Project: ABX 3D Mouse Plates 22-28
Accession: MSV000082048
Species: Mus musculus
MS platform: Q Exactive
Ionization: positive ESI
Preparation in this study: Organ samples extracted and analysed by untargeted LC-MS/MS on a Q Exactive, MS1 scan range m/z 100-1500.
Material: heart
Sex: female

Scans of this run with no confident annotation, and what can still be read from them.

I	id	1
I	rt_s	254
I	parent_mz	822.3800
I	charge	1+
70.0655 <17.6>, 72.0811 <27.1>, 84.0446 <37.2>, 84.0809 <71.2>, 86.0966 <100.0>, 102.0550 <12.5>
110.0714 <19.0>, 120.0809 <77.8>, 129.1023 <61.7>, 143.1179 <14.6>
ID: Small ions: 129.1023 C6H13N2O+, 120.0809 C8H10N+, 110.0714 C5H8N3+, 102.0550 C4H8NO2+, 86.0966 C5H12N+, 84.0809 C5H10N+, 84.0446 C4H6NO+, 72.0811 C4H10N+, 70.0655 C4H8N+. Commonly read as 120.0809 (phenylalanine immonium), 110.0714 (histidine immonium), 84.0809 (lysine or pipecolate immonium), though other structures fit.

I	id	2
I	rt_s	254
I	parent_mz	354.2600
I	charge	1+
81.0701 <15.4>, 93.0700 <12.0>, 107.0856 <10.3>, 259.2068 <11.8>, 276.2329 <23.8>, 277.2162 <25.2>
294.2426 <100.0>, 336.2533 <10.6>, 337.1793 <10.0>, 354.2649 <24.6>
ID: Small ions: 107.0856 C8H11+, 93.0700 C7H9+, 81.0701 C6H9+.

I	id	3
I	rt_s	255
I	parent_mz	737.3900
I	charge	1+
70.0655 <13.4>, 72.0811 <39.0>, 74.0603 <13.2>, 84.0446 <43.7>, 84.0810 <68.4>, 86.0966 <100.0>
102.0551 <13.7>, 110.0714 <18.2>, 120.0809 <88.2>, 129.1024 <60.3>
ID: Small ions: 129.1024 C6H13N2O+, 120.0809 C8H10N+, 110.0714 C5H8N3+, 102.0551 C4H8NO2+, 86.0966 C5H12N+, 84.0810 C5H10N+, 84.0446 C4H6NO+, 74.0603 C3H8NO+, 72.0811 C4H10N+, 70.0655 C4H8N+. Commonly read as 120.0809 (phenylalanine immonium), 110.0714 (histidine immonium), 84.0810 (lysine or pipecolate immonium), though other structures fit.

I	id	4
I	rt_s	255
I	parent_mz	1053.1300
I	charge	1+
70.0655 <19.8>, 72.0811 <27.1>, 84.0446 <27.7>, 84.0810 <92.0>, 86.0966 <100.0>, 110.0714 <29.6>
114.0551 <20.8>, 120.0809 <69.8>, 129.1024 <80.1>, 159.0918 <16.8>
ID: Small ions: 159.0918 C10H11N2+, 129.1024 C6H13N2O+, 120.0809 C8H10N+, 114.0551 C5H8NO2+, 110.0714 C5H8N3+, 86.0966 C5H12N+, 84.0810 C5H10N+, 84.0446 C4H6NO+, 72.0811 C4H10N+, 70.0655 C4H8N+. Commonly read as 159.0918 (tryptophan immonium), 120.0809 (phenylalanine immonium), 110.0714 (histidine immonium), though other structures fit.

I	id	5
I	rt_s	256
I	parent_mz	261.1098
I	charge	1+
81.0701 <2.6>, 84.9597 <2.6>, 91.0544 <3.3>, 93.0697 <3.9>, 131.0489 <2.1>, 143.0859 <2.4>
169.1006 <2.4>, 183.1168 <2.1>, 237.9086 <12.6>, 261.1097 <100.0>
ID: Best ion formula, uncertain: C13H18NaO4+. Another ion of the same compound would help confirm this. Confidence 0.88.
Peak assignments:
81.0701 C6H9+
91.0544 C7H7+
93.0697 C7H9+
131.0489 C9H7O+
143.0859 C11H11+
169.1006 C13H13+
261.1097 precursor

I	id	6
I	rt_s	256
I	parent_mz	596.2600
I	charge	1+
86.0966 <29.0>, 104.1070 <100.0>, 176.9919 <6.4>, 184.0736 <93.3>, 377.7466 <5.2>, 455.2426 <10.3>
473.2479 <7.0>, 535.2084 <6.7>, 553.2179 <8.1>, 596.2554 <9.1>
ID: Losses from the precursor: C2H8NO4P to 455.2426. Small ions: 104.1070 C5H14NO+, 86.0966 C5H12N+. Commonly read as 104.1070 (choline), though other structures fit.

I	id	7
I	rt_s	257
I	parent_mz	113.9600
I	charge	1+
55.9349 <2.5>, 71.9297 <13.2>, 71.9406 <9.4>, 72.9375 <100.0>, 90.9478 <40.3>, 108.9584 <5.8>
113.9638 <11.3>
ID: Reads as inorganic or metal-containing ion. Confidence 0.80.

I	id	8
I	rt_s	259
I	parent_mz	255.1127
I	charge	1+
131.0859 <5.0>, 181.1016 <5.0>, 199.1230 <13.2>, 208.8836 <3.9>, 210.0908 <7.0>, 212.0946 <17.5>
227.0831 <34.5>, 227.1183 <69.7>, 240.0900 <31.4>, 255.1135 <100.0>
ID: Likely formula C15H14N2O2 ([M+H]+, ion C15H15N2O2+). Confidence 0.89.
Peak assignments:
131.0859 C10H11+
181.1016 C14H13+
199.1230 C13H15N2+
210.0908 C14H12NO+
212.0946 C13H12N2O+•
227.1183 C14H15N2O+
240.0900 C14H12N2O2+•
255.1135 precursor

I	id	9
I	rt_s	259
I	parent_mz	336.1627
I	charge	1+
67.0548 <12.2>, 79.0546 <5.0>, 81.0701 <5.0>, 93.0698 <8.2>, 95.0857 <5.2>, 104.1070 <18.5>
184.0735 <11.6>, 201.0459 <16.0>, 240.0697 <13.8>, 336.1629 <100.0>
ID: Ranked ion formulas (unconfirmed): C18H26NO3S+ (89% of fragment height). Top candidate: [M+H]+ of C18H25NO3S. Under C18H26NO3S+: assigned ions: 240.0697 C11H14NO3S+, 104.1070 C5H14NO+, 95.0857 C7H11+, 93.0698 C7H9+, 81.0701 C6H9+, 79.0546 C6H7+, 67.0548 C5H7+.

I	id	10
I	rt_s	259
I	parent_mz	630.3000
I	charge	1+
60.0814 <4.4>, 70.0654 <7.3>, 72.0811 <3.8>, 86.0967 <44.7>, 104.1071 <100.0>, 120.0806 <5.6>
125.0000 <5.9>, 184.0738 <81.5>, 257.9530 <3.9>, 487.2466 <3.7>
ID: Small ions: 120.0806 C8H10N+, 104.1071 C5H14NO+, 86.0967 C5H12N+, 70.0654 C4H8N+. Commonly read as 104.1071 (choline), though other structures fit.

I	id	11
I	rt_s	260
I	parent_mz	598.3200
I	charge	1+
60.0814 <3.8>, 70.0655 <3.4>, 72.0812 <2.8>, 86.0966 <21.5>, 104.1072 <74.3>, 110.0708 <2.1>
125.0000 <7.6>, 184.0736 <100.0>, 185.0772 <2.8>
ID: Small ions: 104.1072 C5H14NO+, 86.0966 C5H12N+. Commonly read as 104.1072 (choline), though other structures fit.

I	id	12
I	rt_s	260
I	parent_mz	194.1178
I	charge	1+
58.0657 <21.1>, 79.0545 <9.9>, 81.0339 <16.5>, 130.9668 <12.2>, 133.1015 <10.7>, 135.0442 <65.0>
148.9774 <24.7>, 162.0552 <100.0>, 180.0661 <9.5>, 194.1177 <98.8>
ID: Likely formula C11H15NO2 ([M+H]+, ion C11H16NO2+).

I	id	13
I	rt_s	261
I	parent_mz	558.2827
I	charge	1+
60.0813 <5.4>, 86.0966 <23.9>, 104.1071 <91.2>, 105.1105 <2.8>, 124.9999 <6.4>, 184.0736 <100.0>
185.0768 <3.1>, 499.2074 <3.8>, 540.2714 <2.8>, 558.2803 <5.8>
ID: Ranked ion formulas (unconfirmed): C27H45NO9P+ (89% of fragment height). Top candidate: [M+H]+ of C27H44NO9P. Under C27H45NO9P+: assigned ions: 184.0736 C5H15NO4P+, 124.9999 C2H6O4P+, 104.1071 C5H14NO+, 86.0966 C5H12N+, 60.0813 C3H10N+.

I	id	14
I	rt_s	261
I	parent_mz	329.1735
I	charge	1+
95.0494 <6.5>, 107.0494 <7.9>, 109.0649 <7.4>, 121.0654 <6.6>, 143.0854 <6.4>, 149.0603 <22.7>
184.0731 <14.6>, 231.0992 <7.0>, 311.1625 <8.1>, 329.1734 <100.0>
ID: Losses from the precursor: H2O to 311.1625. Small ions: 143.0854 C11H11+, 121.0654 C8H9O+, 109.0649 C7H9O+, 107.0494 C7H7O+, 95.0494 C6H7O+.

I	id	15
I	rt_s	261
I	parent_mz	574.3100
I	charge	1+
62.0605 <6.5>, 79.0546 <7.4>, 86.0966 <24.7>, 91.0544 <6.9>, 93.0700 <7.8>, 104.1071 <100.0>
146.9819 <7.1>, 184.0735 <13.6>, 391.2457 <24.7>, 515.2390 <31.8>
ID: A weak lead: LPC 18:2;O2, C26H50NO9P, [M+Na]+. Confidence 0.76.
Peak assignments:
62.0605 C2H8NO+
79.0546 C6H7+
86.0966 C5H12N+
91.0544 C7H7+
93.0700 C7H9+
104.1071 C5H14NO+
146.9819 C2H5NaO4P+
391.2457 C21H36NaO5+
515.2390 C23H41NaO9P+
